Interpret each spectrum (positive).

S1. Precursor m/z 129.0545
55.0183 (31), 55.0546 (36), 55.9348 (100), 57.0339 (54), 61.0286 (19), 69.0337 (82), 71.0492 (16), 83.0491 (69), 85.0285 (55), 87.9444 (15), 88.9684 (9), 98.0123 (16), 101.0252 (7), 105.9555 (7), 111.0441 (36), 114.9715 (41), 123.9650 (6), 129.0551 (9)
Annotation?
Composition C6H9O3+; not identified further. (p = 1.00). Retention time: 106 s.
Assigned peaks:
- 129.0551: C6H9O3+ (precursor)
- 111.0441: C6H7O2+
- 85.0285: C4H5O2+
- 83.0491: C5H7O+
- 71.0492: C4H7O+
- 69.0337: C4H5O+
- 61.0286: C2H5O2+
- 57.0339: C3H5O+
- 55.0546: C4H7+
- 55.0183: C3H3O+
Candidates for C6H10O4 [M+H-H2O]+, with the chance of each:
- 0.18 Isosorbide, OC1COC2C(O)COC12
- 0.06 Glucal, OCC1OC=CC(O)C1O
- 0.76 other

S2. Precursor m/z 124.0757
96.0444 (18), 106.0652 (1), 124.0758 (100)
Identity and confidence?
C7H10NO+; most likely C7H9NO as [M+H]+. No structure assigned. This scan alone may not settle the call. (p = 0.85). Retention time: 115 s.
Assigned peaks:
- 124.0758: C7H10NO+ (precursor)
- 96.0444: C5H6NO+
Candidates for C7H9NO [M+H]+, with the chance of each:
- 0.30 2-ethoxypyridine, CCOc1ccccn1
- 0.11 3-ethoxypyridine, CCOc1cccnc1
- 0.59 other

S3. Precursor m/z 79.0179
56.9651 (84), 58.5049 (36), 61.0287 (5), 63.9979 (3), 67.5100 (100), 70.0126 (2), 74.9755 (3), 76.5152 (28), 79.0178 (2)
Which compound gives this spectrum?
Composition C5H3O+; not identified further. Possibly formed in the source. Some main peaks are unassigned, so the spectrum may be mixed. Retention time: 282 s.

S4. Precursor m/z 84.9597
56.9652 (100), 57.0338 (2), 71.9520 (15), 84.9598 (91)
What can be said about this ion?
Reads as inorganic or metal-containing ion. (p = 0.80). Retention time: 88 s.

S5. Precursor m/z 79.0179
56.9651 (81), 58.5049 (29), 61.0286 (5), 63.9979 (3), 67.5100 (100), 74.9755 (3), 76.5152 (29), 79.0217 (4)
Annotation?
Best ion formula, uncertain: C5H3O+. Possibly formed in the source. Some main peaks are unassigned, so the spectrum may be mixed. Retention time: 262 s.

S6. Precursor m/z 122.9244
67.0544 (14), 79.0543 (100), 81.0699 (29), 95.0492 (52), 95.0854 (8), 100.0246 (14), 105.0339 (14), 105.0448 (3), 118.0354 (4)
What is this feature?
No confident match or formula. Retention time: 97 s.

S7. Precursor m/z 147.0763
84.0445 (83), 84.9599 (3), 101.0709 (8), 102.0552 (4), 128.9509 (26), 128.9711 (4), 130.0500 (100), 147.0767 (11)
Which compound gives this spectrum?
Likely Glutamine, NC(=O)CCC(N)C(=O)O (C5H10N2O3, [M+H]+). Likely class: Carboxylic acids and derivatives. (p = 0.90). Retention time: 102 s.
Assigned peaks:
- 147.0767: C5H11N2O3+ (precursor)
- 130.0500: C5H8NO3+
- 101.0709: C4H9N2O+
- 84.0445: C4H6NO+
Candidates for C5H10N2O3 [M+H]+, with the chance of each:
- 0.90 Glutamine, NC(=O)CCC(N)C(=O)O
- 0.10 other

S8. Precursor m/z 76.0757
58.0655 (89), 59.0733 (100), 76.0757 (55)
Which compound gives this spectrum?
[M+H]+ of C3H9NO: Trimethylamine N-oxide, C[N+](C)(C)[O-]. (p = 0.90). Retention time: 104 s.
Assigned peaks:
- 76.0757: C3H10NO+ (precursor)
- 58.0655: C3H8N+
Candidates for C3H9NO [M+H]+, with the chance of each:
- 0.90 Trimethylamine N-oxide, C[N+](C)(C)[O-]
- 0.10 other

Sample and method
Run type: pooled QC
Project: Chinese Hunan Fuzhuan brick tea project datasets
